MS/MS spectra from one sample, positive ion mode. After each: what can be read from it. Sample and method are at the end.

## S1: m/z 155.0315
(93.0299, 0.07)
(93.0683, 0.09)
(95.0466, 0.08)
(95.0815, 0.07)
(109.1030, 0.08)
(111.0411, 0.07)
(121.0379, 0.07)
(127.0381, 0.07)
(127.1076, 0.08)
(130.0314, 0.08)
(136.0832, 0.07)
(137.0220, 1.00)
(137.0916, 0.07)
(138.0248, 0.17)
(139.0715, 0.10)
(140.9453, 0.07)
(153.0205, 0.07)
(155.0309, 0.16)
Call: Best ion formula, uncertain: C5H8NaO4+. It comes off at 77 s.
Annotated peaks: 93.0299: C4H6NaO+ (loss of CH2O3) | 111.0411: C4H8NaO2+ (loss of CO2) | 137.0220: C5H6NaO3+ (loss of H2O) | 155.0309: C5H8NaO4+ (precursor)

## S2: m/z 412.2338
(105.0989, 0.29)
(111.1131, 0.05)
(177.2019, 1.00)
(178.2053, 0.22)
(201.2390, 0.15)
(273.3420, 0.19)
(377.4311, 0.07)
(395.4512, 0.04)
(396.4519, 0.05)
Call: Best ion formula, uncertain: C21H34NO7+. This scan alone may not settle the call. Some main peaks are unassigned, so the spectrum may be mixed. It comes off at 571 s.

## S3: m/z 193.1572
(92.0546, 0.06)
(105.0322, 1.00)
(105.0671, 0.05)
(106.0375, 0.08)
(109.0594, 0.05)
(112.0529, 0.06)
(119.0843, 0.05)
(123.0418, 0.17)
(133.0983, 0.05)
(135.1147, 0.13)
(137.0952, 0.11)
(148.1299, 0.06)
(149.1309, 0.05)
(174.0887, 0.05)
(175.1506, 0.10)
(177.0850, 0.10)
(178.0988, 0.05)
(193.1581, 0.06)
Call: Best ion formula, uncertain: C13H21O+. This scan alone may not settle the call. It comes off at 229 s.

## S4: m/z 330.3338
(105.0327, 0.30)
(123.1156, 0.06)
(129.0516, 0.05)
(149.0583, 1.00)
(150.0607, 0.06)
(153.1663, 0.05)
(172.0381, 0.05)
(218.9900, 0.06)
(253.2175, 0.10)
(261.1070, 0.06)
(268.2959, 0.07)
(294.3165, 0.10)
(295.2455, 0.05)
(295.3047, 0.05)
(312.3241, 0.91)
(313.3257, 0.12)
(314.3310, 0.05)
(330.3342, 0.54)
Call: Best ion formula, uncertain: C20H44NO2+. This scan alone may not settle the call. It comes off at 360 s.

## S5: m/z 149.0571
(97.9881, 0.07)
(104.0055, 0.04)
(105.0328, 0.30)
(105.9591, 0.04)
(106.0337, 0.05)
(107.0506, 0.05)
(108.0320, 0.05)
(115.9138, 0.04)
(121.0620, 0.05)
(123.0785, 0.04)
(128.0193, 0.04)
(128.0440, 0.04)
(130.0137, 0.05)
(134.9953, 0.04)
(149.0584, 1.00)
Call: Best ion formula, uncertain: C7H10NaO2+. It comes off at 100 s.

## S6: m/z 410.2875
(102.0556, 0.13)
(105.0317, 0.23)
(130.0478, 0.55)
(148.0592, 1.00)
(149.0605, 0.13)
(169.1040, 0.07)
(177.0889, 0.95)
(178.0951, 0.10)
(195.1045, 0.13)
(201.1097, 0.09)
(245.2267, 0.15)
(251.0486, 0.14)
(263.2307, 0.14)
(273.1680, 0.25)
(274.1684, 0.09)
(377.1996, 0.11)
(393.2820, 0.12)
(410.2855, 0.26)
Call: Best ion formula, uncertain: C23H40NO5+. It comes off at 376 s.
Annotated peaks: 102.0556: C4H8NO2+ | 105.0317: C7H5O+ | 130.0478: C5H8NO3+ | 148.0592: C5H10NO4+ | 177.0889: C11H13O2+ | 201.1097: C10H17O4+ | 245.2267: C18H29+ (loss of C5H11NO5) | 273.1680: C14H25O5+ (loss of C9H15N) | 410.2855: C23H40NO5+ (precursor)

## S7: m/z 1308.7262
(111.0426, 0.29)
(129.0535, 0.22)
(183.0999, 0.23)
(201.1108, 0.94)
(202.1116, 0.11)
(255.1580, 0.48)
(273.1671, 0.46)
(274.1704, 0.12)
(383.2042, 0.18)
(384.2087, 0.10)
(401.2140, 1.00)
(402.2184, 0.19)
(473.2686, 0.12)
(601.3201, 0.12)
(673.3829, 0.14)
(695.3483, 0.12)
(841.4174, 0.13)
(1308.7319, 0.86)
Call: Best ion formula, uncertain: C64H110NO26+. Another ion of the same compound would help confirm this. It comes off at 422 s.
Annotated peaks: 111.0426: C6H7O2+ | 129.0535: C6H9O3+ | 183.0999: C10H15O3+ | 201.1108: C10H17O4+ | 255.1580: C14H23O4+ | 273.1671: C14H25O5+ | 383.2042: C20H31O7+ | 401.2140: C20H33O8+ | 1308.7319: C64H110NO26+ (precursor)

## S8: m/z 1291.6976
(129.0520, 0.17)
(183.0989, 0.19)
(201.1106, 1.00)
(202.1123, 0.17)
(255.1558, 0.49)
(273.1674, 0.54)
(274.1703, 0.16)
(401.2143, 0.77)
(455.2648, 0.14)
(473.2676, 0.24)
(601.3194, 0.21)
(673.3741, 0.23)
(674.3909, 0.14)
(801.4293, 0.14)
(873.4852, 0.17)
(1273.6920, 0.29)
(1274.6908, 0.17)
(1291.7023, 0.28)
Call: C64H107O26+; most likely C64H106O26 as [M+H]+. No structure assigned. Likely class: Carboxylic acids and derivatives. It comes off at 422 s.
Annotated peaks: 129.0520: C6H9O3+ | 183.0989: C10H15O3+ | 201.1106: C10H17O4+ | 255.1558: C14H23O4+ | 273.1674: C14H25O5+ | 401.2143: C20H33O8+ | 455.2648: C24H39O8+ | 1273.6920: C64H105O25+ (loss of H2O) | 1291.7023: C64H107O26+ (precursor)
Possible structures for C64H106O26 [M+H]+ (probability): O=C(CCCCC(=O)OCCCCOC(=O)CCCCC(=O)OCCCCOC(=O)CCCCC(=O)OCCCCOC(=O)CCCCC(=O)OCCCCOC(=O)CCCCC(=O)OCCCCOC(=O)CCCCC(=O)OCCCCO)OCCCCO: 0.26 | none of these: 0.74

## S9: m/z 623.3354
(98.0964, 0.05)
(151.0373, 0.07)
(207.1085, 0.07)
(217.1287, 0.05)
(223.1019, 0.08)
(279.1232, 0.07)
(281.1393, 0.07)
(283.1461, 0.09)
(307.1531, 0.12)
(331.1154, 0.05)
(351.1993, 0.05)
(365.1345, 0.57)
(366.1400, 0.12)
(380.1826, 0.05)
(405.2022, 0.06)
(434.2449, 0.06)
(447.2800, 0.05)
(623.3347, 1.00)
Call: Tentatively deferrioxamine E, O=C1CCC(O)=NCCCCCN(O)C(=O)CCC(O)=NCCCCCN(O)C(=O)CCC(O)=NCCCCCN1O (C27H48N6O9, [M+Na]+). Another ion of the same compound would help confirm this. It comes off at 168 s.
Annotated peaks: 98.0964: C6H12N+ | 623.3347: C27H48N6NaO9+ (precursor)

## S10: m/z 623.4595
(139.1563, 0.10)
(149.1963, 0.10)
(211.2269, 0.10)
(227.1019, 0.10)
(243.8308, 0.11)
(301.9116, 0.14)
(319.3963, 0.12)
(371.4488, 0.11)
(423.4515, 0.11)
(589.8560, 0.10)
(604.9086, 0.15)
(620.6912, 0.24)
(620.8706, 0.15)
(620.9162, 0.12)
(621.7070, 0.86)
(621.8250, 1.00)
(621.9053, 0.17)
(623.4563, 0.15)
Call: Best ion formula, uncertain: C38H64NaO5+. Another ion of the same compound would help confirm this. It comes off at 571 s.

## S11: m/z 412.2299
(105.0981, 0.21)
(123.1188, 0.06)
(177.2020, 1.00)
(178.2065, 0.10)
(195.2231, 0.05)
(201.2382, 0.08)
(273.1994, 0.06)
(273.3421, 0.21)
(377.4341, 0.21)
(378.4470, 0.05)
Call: Best ion formula, uncertain: C21H34NO7+. This scan alone may not settle the call. Some main peaks are unassigned, so the spectrum may be mixed. It comes off at 528 s.

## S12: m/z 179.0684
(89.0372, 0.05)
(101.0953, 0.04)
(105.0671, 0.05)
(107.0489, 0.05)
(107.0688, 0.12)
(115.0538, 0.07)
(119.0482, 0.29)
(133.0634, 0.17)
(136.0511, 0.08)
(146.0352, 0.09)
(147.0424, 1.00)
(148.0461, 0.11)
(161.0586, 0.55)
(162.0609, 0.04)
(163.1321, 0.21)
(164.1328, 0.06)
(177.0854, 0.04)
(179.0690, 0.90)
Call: C10H11O3+; most likely C10H10O3 as [M+H]+. No structure assigned. It comes off at 176 s.
Annotated peaks: 89.0372: C7H5+ (loss of C3H6O3) | 107.0489: C7H7O+ (loss of C3H4O2) | 115.0538: C9H7+ (loss of CH2O2 + H2O) | 119.0482: C8H7O+ (loss of C2H4O2) | 133.0634: C9H9O+ (loss of CH2O2) | 147.0424: C9H7O2+ (loss of CH4O) | 161.0586: C10H9O2+ (loss of H2O) | 179.0690: C10H11O3+ (precursor)
Possible structures for C10H10O3 [M+H]+ (probability): Coniferyl aldehyde, COc1cc(C=CC=O)ccc1O: 0.14 | 3-(3-hydroxy-4-methoxyphenyl)prop-2-enal, COc1ccc(C=CC=O)cc1O: 0.12 | 3-(2-hydroxy-3-methoxyphenyl)prop-2-enal, COc1cccc(C=CC=O)c1O: 0.06 | none of these: 0.68

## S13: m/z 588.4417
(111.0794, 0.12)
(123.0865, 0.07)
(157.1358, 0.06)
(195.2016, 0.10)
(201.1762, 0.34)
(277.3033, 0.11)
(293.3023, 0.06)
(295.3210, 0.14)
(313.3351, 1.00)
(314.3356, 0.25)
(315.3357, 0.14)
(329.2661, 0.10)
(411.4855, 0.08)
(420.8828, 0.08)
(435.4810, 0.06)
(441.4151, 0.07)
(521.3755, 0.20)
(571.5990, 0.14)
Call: Ion formula C32H62NO8+; adduct and structure open. Likely class: Fatty Acyls. This scan alone may not settle the call. It comes off at 523 s.
Annotated peaks: 111.0794: C7H11O+ | 329.2661: C19H37O4+ | 521.3755: C31H53O6+ (loss of CH9NO2)

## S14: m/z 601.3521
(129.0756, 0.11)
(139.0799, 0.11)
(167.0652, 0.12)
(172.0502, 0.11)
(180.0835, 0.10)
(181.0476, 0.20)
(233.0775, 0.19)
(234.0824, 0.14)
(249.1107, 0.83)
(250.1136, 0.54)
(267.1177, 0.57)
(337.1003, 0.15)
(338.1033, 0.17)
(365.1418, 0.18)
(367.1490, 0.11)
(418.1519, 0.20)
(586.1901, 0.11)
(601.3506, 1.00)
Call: Tentatively deferrioxamine E, O=C1CCC(O)=NCCCCCN(O)C(=O)CCC(O)=NCCCCCN(O)C(=O)CCC(O)=NCCCCCN1O (C27H48N6O9, [M+H]+). This scan alone may not settle the call. It comes off at 169 s.
Annotated peaks: 129.0756: C4H9N4O+ | 172.0502: C9H6N3O+ | 234.0824: C6H12N5O5+ | 250.1136: C7H16N5O5+ | 337.1003: C10H17N4O9+ | 365.1418: C11H21N6O8+ | 367.1490: C17H23N2O7+ | 418.1519: C15H24N5O9+ (loss of C12H25N) | 601.3506: C27H49N6O9+ (precursor)
Possible structures for C27H48N6O9 [M+H]+ (probability): deferrioxamine E, O=C1CCC(O)=NCCCCCN(O)C(=O)CCC(O)=NCCCCCN(O)C(=O)CCC(O)=NCCCCCN1O: 0.51 | none of these: 0.49

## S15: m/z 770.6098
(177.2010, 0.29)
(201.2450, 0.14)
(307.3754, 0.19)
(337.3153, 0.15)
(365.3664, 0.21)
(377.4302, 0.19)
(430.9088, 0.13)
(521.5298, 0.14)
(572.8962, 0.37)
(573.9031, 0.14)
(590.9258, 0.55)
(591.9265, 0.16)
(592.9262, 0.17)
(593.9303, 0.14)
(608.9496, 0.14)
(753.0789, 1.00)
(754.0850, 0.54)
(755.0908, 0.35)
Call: Ion formula C44H84NO9+; adduct and structure open. This scan alone may not settle the call. Some main peaks are unassigned, so the spectrum may be mixed. It comes off at 591 s.

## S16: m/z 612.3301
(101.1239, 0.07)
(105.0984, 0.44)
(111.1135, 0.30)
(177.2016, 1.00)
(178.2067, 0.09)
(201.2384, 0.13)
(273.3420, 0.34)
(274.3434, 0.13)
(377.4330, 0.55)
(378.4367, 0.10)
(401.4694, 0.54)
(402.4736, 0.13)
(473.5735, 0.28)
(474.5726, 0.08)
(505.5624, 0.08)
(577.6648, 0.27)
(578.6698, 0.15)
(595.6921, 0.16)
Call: Best ion formula, uncertain: C31H50NO11+. This scan alone may not settle the call. Some main peaks are unassigned, so the spectrum may be mixed. It comes off at 584 s.

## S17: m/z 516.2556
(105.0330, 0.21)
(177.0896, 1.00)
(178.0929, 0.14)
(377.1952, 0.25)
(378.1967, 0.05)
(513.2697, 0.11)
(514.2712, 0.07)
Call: C28H38NO8+; most likely C28H34O8 as [M+NH4]+. No structure assigned. Likely class: Benzene and substituted derivatives. It comes off at 495 s.
Annotated peaks: 105.0330: C7H5O+ | 177.0896: C11H13O2+ | 377.1952: C21H29O6+ (loss of C7H9NO2)

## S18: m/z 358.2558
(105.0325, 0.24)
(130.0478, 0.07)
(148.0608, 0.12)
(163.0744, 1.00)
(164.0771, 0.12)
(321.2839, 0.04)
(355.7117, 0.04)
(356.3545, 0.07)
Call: C19H36NO5+; most likely C19H35NO5 as [M+H]+. No structure assigned. Likely class: Carboxylic acids and derivatives. This scan alone may not settle the call. It comes off at 351 s.
Annotated peaks: 105.0325: C7H5O+ | 130.0478: C5H8NO3+ | 148.0608: C5H10NO4+ | 163.0744: C10H11O2+ (loss of C9H25NO3)
Possible structures for C19H35NO5 [M+H]+ (probability): 2-(tetradecanoylamino)pentanedioic acid, CCCCCCCCCCCCCC(=O)NC(CCC(=O)O)C(=O)O: 0.47 | none of these: 0.53

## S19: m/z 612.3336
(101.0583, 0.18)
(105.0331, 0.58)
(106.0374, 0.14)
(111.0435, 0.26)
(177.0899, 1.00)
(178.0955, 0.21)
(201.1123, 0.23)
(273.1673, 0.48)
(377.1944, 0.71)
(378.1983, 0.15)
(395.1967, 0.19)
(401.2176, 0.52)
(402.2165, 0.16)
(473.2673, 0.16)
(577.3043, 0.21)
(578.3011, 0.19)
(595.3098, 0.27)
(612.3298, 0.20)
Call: Best ion formula, uncertain: C31H50NO11+. It comes off at 501 s.
Annotated peaks: 101.0583: C5H9O2+ | 105.0331: C7H5O+ | 111.0435: C6H7O2+ | 177.0899: C11H13O2+ | 201.1123: C10H17O4+ | 273.1673: C14H25O5+ | 377.1944: C21H29O6+ | 473.2673: C24H41O9+ (loss of C7H9NO2) | 577.3043: C31H45O10+ (loss of H2O + NH3) | 595.3098: C31H47O11+ (loss of NH3) | 612.3298: C31H50NO11+ (precursor)

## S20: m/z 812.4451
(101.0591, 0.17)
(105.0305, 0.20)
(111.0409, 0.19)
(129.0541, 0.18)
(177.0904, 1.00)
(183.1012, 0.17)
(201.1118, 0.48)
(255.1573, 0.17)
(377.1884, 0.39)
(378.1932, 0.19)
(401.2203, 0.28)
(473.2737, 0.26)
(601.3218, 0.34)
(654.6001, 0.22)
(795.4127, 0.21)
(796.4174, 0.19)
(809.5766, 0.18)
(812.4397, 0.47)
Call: C41H66NO15+; most likely C41H62O15 as [M+NH4]+. No structure assigned. It comes off at 503 s.
Annotated peaks: 101.0591: C5H9O2+ | 129.0541: C6H9O3+ | 177.0904: C11H13O2+ | 183.1012: C10H15O3+ | 201.1118: C10H17O4+ | 255.1573: C14H23O4+ | 377.1884: C28H25O+ | 401.2203: C31H29+ | 473.2737: C24H41O9+ | 601.3218: C30H49O12+ | 795.4127: C41H63O15+ (loss of NH3) | 812.4397: C41H66NO15+ (precursor)

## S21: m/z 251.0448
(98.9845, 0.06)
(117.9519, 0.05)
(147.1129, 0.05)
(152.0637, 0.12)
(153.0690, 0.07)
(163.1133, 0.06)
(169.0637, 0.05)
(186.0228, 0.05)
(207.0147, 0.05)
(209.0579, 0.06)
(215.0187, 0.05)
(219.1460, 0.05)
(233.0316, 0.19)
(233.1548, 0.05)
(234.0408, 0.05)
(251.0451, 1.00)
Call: Best ion formula, uncertain: C12H12O4P+. This scan alone may not settle the call. It comes off at 445 s.

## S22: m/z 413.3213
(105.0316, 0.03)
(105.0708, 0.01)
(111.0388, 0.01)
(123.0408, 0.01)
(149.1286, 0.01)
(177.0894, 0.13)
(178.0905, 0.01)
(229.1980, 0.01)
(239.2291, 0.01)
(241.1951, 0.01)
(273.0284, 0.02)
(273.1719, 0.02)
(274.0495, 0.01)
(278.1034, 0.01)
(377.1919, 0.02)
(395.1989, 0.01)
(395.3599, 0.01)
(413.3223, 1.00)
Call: Best ion formula, uncertain: C22H46NaO5+. Another ion of the same compound would help confirm this. It comes off at 443 s.

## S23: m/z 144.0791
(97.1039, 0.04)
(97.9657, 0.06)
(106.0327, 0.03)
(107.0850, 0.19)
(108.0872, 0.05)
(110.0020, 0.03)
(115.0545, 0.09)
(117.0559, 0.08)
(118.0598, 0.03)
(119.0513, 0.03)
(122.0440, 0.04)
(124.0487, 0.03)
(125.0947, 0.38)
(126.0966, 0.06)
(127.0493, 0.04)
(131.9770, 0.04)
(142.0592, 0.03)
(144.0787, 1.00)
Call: Best ion formula, uncertain: C10H10N+. This scan alone may not settle the call. It comes off at 89 s.

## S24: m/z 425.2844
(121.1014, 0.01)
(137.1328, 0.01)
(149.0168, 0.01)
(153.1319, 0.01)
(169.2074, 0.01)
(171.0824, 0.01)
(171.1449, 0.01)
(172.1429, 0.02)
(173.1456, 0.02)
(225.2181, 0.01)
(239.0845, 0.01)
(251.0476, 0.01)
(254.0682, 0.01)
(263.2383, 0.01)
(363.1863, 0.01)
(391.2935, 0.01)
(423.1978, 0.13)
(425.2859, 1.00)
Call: Best ion formula, uncertain: C22H42NaO6+. Another ion of the same compound would help confirm this. It comes off at 446 s.

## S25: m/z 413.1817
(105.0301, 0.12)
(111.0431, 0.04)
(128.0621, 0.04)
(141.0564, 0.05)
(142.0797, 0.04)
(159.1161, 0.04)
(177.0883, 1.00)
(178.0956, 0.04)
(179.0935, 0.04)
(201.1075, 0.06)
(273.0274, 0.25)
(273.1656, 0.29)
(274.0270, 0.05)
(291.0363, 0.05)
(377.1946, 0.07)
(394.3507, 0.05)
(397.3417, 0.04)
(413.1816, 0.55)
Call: Best ion formula, uncertain: C22H31NaO4P+. This scan alone may not settle the call. It comes off at 446 s.

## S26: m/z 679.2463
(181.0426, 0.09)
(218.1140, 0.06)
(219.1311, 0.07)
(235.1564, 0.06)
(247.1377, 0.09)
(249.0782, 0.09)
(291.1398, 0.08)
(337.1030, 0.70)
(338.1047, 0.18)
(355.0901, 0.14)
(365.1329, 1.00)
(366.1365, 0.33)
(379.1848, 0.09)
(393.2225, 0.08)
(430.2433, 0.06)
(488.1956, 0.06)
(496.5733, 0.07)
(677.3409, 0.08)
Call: Best ion formula, uncertain: C35H35N8O5S+. It comes off at 257 s.
Annotated peaks: 181.0426: C8H9N2OS+
Possible structures for C35H34N8O5S [M+H]+ (probability): [C-]#[N+]C(=Cc1cc2c(s1)-c1ccc(N(C)CCOC(=O)NCc3ccc(COc4nc(N)nc5nc[nH]c45)cc3)cc1C2(C)C)C(=O)OC: 0.29 | COC(=O)C(C#N)=Cc1cc2c(s1)-c1ccc(N(C)CCOC(=O)NCc3ccc(COc4nc(N)nc5nc[nH]c45)cc3)cc1C2(C)C: 0.07 | none of these: 0.64

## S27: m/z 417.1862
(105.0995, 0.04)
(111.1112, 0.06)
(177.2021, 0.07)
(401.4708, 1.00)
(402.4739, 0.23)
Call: Best ion formula, uncertain: C21H30NaO7+. Another ion of the same compound would help confirm this. It comes off at 579 s.

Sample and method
Species: Homo sapiens
Mass spectrometer: maXis
Study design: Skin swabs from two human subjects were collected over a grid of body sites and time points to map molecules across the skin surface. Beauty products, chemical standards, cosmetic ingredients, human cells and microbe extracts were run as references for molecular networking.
Material: skin swab
Dataset: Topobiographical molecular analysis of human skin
